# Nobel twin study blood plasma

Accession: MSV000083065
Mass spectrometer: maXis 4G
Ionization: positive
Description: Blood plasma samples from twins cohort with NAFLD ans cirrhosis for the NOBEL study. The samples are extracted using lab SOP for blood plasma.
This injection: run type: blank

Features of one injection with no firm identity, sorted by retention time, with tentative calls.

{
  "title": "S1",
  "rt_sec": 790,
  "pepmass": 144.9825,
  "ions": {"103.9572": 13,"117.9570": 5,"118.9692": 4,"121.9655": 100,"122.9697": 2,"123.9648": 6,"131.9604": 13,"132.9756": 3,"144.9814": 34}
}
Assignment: Reads as inorganic or metal-containing ion.

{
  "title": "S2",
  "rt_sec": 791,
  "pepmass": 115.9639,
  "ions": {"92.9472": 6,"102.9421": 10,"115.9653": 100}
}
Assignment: Reads as inorganic or metal-containing ion. A better scan would help confirm this.

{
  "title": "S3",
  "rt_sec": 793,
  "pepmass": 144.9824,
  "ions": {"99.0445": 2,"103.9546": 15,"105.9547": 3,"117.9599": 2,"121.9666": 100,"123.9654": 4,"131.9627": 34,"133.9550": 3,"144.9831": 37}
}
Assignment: Reads as inorganic or metal-containing ion.

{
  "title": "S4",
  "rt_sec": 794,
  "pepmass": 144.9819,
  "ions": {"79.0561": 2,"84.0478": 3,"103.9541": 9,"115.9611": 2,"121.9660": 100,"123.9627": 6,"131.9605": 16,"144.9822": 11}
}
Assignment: Reads as inorganic or metal-containing ion.

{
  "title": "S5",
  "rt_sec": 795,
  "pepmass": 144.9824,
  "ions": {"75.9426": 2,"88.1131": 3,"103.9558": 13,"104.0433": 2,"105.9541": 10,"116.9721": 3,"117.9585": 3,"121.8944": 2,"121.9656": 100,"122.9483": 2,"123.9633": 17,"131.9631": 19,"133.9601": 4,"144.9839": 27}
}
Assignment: Reads as inorganic or metal-containing ion.

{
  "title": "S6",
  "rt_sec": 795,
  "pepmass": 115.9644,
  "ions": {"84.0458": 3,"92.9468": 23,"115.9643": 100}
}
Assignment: Reads as inorganic or metal-containing ion. A better scan would help confirm this.

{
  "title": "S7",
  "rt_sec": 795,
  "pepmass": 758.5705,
  "ions": {"124.9995": [6, "C2H6O4P+"],"184.0736": 100,"185.0772": 5,"758.5704": [32, "C42H81NO8P+ precursor"]}
}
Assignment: Tentatively the lipid PC 34:2 (C42H80NO8P, [M+H]+).

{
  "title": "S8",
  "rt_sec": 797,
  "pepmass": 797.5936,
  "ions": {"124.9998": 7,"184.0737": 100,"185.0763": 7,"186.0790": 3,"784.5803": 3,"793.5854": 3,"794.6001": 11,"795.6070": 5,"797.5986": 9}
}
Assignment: Tentative composition C45H83NO8P+.

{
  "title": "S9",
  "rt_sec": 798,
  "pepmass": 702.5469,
  "ions": {"93.0685": 6,"95.0850": [6, "C7H11+"],"97.1007": [6, "C7H13+"],"134.0755": 8,"159.1011": [6, "C8H15O3+"],"184.0727": 100,"191.1828": 8,"201.0644": 6,"265.1756": 6,"313.2810": 11,"314.2792": 7,"339.2911": 30,"340.3017": [8, "C24H38N+"],"364.2648": [7, "C25H34NO+"],"385.2395": 6,"434.2701": 6,"699.4255": 26,"700.4293": 13}
}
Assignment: Tentative composition C39H77NO7P+. A better scan would help confirm this.

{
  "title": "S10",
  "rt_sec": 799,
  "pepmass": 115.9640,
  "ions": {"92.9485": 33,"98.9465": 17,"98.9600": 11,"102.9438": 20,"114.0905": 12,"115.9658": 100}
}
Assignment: Reads as inorganic or metal-containing ion.

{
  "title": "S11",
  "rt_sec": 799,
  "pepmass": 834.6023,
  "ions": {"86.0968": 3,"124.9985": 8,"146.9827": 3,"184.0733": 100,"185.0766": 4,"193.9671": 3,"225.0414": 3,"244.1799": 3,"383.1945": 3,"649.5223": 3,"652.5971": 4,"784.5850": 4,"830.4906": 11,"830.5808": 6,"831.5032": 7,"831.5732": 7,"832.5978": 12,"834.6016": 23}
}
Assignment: Probably PC 40:6, C48H84NO8P, as [M+H]+.

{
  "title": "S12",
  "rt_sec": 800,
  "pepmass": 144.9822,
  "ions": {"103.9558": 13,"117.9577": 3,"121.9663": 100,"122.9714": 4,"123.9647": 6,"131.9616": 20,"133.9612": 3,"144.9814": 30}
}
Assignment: Tentative composition C2H7ClO3P+. A better scan would help confirm this. Some main peaks are unassigned, so the spectrum may be mixed.

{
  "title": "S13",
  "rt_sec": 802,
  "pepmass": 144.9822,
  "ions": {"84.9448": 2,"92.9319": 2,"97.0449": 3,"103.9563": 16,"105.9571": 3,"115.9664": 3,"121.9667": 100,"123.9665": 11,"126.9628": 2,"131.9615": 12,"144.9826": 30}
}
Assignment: Reads as inorganic or metal-containing ion.

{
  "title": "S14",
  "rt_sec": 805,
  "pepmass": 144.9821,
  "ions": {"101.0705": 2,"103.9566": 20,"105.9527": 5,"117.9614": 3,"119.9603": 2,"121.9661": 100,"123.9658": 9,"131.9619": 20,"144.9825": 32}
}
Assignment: Reads as inorganic or metal-containing ion.

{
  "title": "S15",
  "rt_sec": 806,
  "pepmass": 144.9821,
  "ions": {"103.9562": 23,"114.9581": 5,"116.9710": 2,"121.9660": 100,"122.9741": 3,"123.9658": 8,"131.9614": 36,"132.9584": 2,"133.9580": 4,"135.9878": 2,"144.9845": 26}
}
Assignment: Reads as inorganic or metal-containing ion.

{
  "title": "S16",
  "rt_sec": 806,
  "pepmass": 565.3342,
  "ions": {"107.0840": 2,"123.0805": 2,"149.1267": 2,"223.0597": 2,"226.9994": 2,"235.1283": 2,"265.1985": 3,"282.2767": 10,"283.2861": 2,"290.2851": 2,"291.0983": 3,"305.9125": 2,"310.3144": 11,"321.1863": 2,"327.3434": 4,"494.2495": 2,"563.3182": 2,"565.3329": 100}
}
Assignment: Unknown.

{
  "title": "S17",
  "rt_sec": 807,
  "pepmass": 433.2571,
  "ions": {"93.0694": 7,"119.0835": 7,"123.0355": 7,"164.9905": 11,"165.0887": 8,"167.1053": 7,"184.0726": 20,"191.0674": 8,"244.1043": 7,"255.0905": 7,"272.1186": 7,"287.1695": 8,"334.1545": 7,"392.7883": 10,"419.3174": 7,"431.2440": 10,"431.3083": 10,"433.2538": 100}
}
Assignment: Unassigned.

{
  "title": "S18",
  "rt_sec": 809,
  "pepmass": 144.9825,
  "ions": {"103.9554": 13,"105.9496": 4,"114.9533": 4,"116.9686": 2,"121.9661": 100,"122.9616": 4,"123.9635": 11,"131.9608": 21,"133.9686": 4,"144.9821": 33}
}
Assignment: Reads as inorganic or metal-containing ion.

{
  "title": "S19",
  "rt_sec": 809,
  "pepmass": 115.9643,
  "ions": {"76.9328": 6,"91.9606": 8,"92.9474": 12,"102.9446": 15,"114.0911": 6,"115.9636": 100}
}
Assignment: Reads as inorganic or metal-containing ion.

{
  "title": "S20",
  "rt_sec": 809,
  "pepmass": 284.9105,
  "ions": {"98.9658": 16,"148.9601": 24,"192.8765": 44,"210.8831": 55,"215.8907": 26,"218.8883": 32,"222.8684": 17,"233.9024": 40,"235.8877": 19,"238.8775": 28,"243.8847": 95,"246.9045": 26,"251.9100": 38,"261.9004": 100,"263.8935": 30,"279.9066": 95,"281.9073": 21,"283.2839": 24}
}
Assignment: Reads as inorganic or metal-containing ion.

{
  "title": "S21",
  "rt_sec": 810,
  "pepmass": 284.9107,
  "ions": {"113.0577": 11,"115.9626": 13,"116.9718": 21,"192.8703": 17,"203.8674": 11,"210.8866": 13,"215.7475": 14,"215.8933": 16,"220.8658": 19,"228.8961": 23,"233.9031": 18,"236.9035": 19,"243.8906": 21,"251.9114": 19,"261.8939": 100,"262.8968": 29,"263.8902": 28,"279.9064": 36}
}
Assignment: Reads as inorganic or metal-containing ion.

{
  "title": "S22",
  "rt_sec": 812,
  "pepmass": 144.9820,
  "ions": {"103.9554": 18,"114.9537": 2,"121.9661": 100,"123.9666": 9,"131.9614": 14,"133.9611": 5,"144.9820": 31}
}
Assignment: Reads as inorganic or metal-containing ion.

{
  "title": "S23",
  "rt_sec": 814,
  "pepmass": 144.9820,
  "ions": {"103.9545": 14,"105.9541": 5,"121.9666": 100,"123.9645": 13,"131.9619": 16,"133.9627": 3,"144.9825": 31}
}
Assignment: Reads as inorganic or metal-containing ion.

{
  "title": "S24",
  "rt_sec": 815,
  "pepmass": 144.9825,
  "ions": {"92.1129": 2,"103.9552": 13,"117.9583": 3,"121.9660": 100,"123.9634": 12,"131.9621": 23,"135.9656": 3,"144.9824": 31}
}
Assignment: Reads as inorganic or metal-containing ion.

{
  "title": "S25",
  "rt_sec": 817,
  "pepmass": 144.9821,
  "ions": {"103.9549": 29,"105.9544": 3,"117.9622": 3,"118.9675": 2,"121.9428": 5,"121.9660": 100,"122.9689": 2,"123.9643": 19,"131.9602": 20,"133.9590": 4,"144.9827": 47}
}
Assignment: Reads as inorganic or metal-containing ion.
